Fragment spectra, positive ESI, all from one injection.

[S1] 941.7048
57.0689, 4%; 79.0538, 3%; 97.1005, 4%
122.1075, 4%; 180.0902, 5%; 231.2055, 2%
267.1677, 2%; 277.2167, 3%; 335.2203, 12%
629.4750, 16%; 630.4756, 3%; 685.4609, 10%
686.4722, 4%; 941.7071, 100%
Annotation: Likely formula C55H98O10 ([M+Na]+, ion C55H98NaO10+). Class: Glycerolipids. A better scan would help confirm this. (p = 0.83). It comes off at 13.5 min.
Fragment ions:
- m/z 941.7071 C55H98NaO10+ (precursor)
- m/z 686.4722 C39H67NaO8+•
- m/z 685.4609 C39H66NaO8+
- m/z 277.2167 C18H29O2+
- m/z 97.1005 C7H13+
- m/z 79.0538 C6H7+
- m/z 57.0689 C4H9+

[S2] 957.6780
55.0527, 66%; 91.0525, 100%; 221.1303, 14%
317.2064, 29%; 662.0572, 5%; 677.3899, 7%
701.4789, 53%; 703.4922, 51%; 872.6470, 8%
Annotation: Best ion formula, uncertain: C53H98O12P+. A better scan would help confirm this. It comes off at 13.5 min.

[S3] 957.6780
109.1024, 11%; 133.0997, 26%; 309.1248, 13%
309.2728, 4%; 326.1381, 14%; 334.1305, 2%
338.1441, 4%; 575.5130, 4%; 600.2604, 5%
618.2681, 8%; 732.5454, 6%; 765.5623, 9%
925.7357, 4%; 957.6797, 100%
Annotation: Best ion formula, uncertain: C53H98O12P+. It comes off at 13.5 min.

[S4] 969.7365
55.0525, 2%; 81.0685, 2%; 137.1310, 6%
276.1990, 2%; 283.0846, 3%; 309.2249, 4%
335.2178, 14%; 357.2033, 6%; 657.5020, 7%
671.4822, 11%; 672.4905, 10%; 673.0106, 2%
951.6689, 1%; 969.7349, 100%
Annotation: Best ion formula, uncertain: C57H102NaO10+. It comes off at 13.5 min.
Fragment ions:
- m/z 969.7349 C57H102NaO10+ (precursor)
- m/z 672.4905 C39H69NaO7+•
- m/z 671.4822 C39H68NaO7+
- m/z 357.2033 C20H30NaO4+
- m/z 335.2178 C18H32NaO4+

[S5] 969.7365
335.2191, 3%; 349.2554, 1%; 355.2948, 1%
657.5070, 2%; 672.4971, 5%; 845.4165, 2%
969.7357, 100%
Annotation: Best ion formula, uncertain: C57H102NaO10+. It comes off at 13.5 min.
Fragment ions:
- m/z 969.7357 C57H102NaO10+ (precursor)
- m/z 672.4971 C41H68O7+•
- m/z 335.2191 C18H32NaO4+

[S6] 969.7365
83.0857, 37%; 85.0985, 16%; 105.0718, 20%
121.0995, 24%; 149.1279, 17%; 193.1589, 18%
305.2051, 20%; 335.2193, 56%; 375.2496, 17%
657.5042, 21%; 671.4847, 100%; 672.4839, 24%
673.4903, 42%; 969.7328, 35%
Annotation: Best ion formula, uncertain: C57H102NaO10+. It comes off at 13.5 min.
Fragment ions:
- m/z 969.7328 C57H102NaO10+ (precursor)
- m/z 673.4903 C37H69O10+
- m/z 672.4839 C37H68O10+•
- m/z 657.5042 C39H70NaO6+
- m/z 375.2496 C21H36NaO4+
- m/z 335.2193 C18H32NaO4+
- m/z 193.1589 C13H21O+
- m/z 83.0857 C6H11+

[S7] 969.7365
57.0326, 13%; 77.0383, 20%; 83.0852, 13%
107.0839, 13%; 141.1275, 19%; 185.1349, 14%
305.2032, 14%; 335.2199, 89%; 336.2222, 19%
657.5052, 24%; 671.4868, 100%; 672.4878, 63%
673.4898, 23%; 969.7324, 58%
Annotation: Best ion formula, uncertain: C57H102NaO10+. It comes off at 13.5 min.
Fragment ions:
- m/z 969.7324 C57H102NaO10+ (precursor)
- m/z 141.1275 C9H17O+
- m/z 83.0852 C6H11+
- m/z 77.0383 C6H5+
- m/z 57.0326 C3H5O+

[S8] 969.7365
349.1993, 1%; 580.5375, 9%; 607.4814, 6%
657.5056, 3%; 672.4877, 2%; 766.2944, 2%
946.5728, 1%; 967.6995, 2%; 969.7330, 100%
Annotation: Composition C57H102NaO10+; not identified further. A better scan would help confirm this. It comes off at 13.5 min.

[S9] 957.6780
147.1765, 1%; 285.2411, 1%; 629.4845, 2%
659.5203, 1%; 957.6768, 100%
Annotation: Composition C55H98KO10+; not identified further. This ion alone may not settle the call. (p = 0.91). It comes off at 13.5 min.
Fragment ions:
- m/z 957.6768 C55H98KO10+ (precursor)
- m/z 659.5203 C41H71O6+
- m/z 285.2411 C17H33O3+

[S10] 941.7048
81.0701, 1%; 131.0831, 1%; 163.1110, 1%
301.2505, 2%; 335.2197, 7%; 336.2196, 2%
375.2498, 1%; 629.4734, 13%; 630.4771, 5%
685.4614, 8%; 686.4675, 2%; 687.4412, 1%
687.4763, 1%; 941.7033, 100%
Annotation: Likely formula C55H98O10 ([M+Na]+, ion C55H98NaO10+). (p = 0.86). It comes off at 13.5 min.
Fragment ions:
- m/z 941.7033 C55H98NaO10+ (precursor)
- m/z 687.4412 C38H64NaO9+
- m/z 685.4614 C39H66NaO8+
- m/z 629.4734 C37H66NaO6+
- m/z 375.2498 C21H36NaO4+
- m/z 301.2505 C19H34NaO+
- m/z 163.1110 C11H15O+
- m/z 81.0701 C6H9+

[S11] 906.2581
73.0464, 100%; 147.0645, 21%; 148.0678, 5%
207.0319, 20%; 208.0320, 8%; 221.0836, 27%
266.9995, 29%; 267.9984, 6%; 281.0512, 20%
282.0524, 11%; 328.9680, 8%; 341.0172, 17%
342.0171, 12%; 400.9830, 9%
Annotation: Reads as siloxane background ion. (p = 0.95). It comes off at 13.5 min.

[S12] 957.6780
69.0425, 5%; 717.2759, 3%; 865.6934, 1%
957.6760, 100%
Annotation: Best ion formula, uncertain: C53H98O12P+. A better scan would help confirm this. It comes off at 13.5 min.

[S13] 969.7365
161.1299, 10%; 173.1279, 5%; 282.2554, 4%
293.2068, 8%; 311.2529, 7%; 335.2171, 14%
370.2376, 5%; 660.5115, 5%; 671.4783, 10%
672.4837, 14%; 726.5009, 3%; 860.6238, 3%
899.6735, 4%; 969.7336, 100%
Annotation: Composition C57H102NaO10+; not identified further. A better scan would help confirm this. It comes off at 13.5 min.

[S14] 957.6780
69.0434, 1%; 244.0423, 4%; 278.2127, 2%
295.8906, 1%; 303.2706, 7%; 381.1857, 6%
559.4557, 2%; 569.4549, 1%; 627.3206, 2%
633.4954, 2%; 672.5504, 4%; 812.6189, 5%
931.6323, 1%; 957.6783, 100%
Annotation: Best ion formula, uncertain: C53H98O12P+. A better scan would help confirm this. (p = 0.77). It comes off at 13.5 min.
Fragment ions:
- m/z 957.6783 C53H98O12P+ (precursor)
- m/z 812.6189 C50H84O8+•
- m/z 633.4954 C35H69O9+
- m/z 559.4557 C32H63O7+
- m/z 381.1857 C27H25O2+

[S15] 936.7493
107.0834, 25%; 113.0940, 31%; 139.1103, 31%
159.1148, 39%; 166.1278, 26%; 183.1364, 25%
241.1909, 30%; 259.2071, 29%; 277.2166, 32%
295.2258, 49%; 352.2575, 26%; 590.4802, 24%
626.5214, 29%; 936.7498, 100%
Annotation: Best ion formula, uncertain: C55H102NO10+. A better scan would help confirm this. It comes off at 13.5 min.

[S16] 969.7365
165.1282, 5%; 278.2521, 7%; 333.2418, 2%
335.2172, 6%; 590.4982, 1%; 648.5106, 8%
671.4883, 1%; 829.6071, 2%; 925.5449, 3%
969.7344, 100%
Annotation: Best ion formula, uncertain: C57H102NaO10+. It comes off at 13.4 min.
Fragment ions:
- m/z 969.7344 C57H102NaO10+ (precursor)
- m/z 648.5106 C41H69NaO4+•
- m/z 335.2172 C18H32NaO4+
- m/z 333.2418 C21H33O3+
- m/z 165.1282 C11H17O+

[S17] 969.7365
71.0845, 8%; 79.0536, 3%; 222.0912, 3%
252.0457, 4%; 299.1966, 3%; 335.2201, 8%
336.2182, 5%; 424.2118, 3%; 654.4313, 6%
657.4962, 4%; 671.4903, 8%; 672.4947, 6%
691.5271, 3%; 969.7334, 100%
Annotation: Best ion formula, uncertain: C57H102NaO10+. It comes off at 13.5 min.
Fragment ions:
- m/z 969.7334 C57H102NaO10+ (precursor)
- m/z 691.5271 C43H72NaO5+
- m/z 671.4903 C41H67O7+
- m/z 657.4962 C37H69O9+
- m/z 299.1966 C18H28NaO2+
- m/z 79.0536 C6H7+

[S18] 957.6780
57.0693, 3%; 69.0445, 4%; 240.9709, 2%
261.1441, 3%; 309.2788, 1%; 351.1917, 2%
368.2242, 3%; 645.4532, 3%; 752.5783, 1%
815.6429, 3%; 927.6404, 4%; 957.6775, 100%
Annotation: Best ion formula, uncertain: C53H98O12P+. A better scan would help confirm this. It comes off at 13.5 min.

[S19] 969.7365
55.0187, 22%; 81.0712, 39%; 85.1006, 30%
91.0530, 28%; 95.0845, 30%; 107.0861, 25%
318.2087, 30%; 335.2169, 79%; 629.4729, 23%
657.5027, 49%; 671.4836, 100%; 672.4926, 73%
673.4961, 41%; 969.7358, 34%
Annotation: Best ion formula, uncertain: C57H102NaO10+. It comes off at 13.5 min.
Fragment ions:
- m/z 969.7358 C57H102NaO10+ (precursor)
- m/z 671.4836 C39H68NaO7+
- m/z 657.5027 C39H70NaO6+
- m/z 629.4729 C37H66NaO6+
- m/z 107.0861 C8H11+
- m/z 95.0845 C7H11+
- m/z 85.1006 C6H13+
- m/z 55.0187 C3H3O+

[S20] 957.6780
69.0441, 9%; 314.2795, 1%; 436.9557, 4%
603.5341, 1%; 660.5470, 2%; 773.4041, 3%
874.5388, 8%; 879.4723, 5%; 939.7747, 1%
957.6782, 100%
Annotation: Best ion formula, uncertain: C53H98O12P+. A better scan would help confirm this. It comes off at 13.5 min.

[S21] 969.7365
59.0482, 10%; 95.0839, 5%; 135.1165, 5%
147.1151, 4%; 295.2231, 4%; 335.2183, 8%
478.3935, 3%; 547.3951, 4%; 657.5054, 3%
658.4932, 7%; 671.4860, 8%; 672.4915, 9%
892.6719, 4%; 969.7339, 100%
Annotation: Best ion formula, uncertain: C57H102NaO10+. It comes off at 13.4 min.
Fragment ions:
- m/z 969.7339 C57H102NaO10+ (precursor)
- m/z 672.4915 C39H69NaO7+•
- m/z 547.3951 C31H56NaO6+
- m/z 335.2183 C18H32NaO4+
- m/z 295.2231 C16H32NaO3+
- m/z 135.1165 C10H15+
- m/z 59.0482 C3H7O+

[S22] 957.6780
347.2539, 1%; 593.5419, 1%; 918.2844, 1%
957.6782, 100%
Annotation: Composition C55H98KO10+; not identified further. This ion alone may not settle the call. It comes off at 13.5 min.

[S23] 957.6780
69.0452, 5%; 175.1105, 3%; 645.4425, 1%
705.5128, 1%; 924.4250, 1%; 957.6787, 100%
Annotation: Best ion formula, uncertain: C53H98O12P+. A better scan would help confirm this. It comes off at 13.4 min.

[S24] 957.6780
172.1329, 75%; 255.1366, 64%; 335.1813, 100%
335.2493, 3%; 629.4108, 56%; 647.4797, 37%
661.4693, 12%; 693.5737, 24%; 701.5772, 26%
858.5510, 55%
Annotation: Best ion formula, uncertain: C53H98O12P+. A better scan would help confirm this. It comes off at 13.4 min.

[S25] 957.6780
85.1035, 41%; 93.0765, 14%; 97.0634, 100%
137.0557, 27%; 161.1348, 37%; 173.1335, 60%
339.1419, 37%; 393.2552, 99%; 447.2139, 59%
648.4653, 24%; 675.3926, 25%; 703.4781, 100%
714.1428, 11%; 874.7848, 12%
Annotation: Best ion formula, uncertain: C53H98O12P+. A better scan would help confirm this. It comes off at 13.5 min.

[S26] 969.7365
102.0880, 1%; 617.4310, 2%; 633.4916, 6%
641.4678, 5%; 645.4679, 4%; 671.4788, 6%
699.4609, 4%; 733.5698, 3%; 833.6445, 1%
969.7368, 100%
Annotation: Best ion formula, uncertain: C57H102NaO10+. A better scan would help confirm this. It comes off at 13.4 min.

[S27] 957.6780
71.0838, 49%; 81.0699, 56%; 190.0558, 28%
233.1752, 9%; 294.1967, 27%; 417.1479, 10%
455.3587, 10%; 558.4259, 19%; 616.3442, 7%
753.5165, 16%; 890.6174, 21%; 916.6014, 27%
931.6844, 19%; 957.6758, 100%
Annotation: Best ion formula, uncertain: C53H98O12P+. A better scan would help confirm this. It comes off at 13.5 min.

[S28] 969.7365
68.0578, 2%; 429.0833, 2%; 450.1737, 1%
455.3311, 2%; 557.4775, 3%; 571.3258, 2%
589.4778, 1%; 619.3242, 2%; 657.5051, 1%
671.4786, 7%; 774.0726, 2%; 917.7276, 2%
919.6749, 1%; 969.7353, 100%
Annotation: Composition C57H102NaO10+; not identified further. A better scan would help confirm this. It comes off at 13.5 min.

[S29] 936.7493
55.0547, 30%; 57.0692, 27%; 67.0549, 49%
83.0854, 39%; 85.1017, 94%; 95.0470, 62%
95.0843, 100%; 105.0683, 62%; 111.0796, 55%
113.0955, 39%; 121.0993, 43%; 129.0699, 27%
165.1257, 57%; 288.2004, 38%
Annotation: Composition C55H102NO10+; not identified further. A better scan would help confirm this. (p = 0.94). It comes off at 13.5 min.
Fragment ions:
- m/z 129.0699 C10H9+
- m/z 113.0955 C7H13O+
- m/z 111.0796 C7H11O+
- m/z 85.1017 C6H13+
- m/z 83.0854 C6H11+
- m/z 67.0549 C5H7+
- m/z 57.0692 C4H9+
- m/z 55.0547 C4H7+

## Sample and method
Organism: Tunicata
Instrument: 6545 Q-TOF LC/MS
Preparation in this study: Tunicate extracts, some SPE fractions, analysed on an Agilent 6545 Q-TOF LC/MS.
Material: tunicate
Method: Agilent 6545 Q-TOF LC/MS
Dataset: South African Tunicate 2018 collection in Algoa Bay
